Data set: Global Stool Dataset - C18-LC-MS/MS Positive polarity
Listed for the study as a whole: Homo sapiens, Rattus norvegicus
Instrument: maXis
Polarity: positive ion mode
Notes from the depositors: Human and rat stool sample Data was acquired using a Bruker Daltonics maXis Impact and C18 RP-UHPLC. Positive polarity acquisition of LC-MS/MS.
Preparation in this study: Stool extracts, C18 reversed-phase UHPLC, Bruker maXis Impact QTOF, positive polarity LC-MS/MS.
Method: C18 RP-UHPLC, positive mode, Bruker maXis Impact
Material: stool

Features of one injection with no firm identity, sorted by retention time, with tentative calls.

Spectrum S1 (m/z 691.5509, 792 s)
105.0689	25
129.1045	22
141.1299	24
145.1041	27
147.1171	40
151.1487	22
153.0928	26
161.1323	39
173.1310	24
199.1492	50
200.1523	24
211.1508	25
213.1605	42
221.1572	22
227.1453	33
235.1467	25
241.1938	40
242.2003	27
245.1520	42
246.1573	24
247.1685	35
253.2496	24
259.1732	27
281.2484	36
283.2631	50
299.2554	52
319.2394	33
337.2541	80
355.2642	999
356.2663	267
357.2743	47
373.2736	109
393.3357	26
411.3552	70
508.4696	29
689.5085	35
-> Likely formula C42H74O7 ([M+H]+, ion C42H75O7+). (p = 0.84).
Assigned peaks: m/z 199.1492 C15H19+ | m/z 241.1938 C18H25+ | m/z 245.1520 C16H21O2+ | m/z 283.2631 C18H35O2+ | m/z 299.2554 C18H35O3+ | m/z 337.2541 C24H33O+ | m/z 355.2642 C24H35O2+ | m/z 373.2736 C24H37O3+
Chance of each structure for C42H74O7 [M+H]+: CCCCCCC(O)CCCCCCCCCCC(=O)OC1CCC2(C)C(C1)CC(O)C1C2CC(O)C2(C)C(C(C)CCC(=O)O)CCC12 (in silico), p=0.13 | CC(CCC(=O)OCCCCCCCCCCCCCCCCCC(=O)O)C1CCC2C3C(O)CC4CC(O)CCC4(C)C3CC(O)C12C (in silico), p=0.06 | something else, p=0.81

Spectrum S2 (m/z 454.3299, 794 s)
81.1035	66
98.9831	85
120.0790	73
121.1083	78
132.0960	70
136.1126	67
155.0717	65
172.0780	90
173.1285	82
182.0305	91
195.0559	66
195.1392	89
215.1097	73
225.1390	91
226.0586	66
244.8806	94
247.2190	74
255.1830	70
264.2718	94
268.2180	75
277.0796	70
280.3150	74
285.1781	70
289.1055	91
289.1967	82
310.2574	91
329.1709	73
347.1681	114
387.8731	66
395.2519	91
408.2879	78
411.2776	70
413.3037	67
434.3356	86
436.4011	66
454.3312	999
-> Ion formula probably C27H45NNaO3+. Another ion of the same compound would help confirm this.

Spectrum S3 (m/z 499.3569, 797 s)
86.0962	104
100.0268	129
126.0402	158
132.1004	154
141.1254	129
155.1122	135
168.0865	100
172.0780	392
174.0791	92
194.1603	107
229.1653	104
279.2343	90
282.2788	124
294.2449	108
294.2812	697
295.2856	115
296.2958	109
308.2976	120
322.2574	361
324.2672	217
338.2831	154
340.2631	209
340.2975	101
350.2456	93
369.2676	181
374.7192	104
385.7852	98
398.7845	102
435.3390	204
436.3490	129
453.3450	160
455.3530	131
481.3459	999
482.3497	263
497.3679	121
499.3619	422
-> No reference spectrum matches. No confident formula. Precursor loses H2O to 481.3459, CH2O2 + H2O to 435.3390. By mass alone: 86.0962 C5H12N+.
